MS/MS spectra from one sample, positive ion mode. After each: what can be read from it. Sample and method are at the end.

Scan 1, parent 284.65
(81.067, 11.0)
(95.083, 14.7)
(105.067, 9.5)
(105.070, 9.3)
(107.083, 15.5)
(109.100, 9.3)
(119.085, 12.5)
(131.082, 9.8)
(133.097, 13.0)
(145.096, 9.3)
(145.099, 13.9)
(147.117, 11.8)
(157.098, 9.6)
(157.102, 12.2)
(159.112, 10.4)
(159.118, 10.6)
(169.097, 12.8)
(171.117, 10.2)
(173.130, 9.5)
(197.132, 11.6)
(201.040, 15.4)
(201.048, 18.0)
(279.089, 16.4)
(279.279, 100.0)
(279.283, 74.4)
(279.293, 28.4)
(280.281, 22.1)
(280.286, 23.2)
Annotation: No formula scored well. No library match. Eluted at 12.3 min.

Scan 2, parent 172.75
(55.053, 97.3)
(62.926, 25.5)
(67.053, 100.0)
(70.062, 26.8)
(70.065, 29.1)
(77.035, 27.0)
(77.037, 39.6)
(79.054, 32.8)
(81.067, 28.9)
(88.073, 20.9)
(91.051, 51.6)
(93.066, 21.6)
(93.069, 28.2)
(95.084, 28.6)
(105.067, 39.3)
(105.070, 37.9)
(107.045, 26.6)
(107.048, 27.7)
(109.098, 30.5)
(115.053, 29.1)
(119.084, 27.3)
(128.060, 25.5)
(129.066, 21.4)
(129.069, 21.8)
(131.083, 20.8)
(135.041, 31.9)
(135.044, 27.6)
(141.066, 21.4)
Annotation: No formula scored well. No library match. Eluted at 12.4 min.

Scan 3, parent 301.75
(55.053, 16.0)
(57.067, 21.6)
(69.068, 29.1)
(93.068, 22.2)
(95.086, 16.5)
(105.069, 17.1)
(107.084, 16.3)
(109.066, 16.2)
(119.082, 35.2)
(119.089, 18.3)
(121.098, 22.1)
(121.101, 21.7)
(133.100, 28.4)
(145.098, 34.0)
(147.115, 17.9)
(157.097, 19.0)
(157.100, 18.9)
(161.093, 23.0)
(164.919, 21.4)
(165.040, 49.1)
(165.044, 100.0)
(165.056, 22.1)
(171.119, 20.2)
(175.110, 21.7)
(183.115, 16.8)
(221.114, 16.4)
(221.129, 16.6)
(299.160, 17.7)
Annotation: By mass alone: 95.086 C7H11+. No formula scored well. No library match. Eluted at 12.3 min.

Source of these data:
Source given for the study: Water
Material: river water passive sampler extract
Method: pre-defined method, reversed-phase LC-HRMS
Keywords: Network
MassIVE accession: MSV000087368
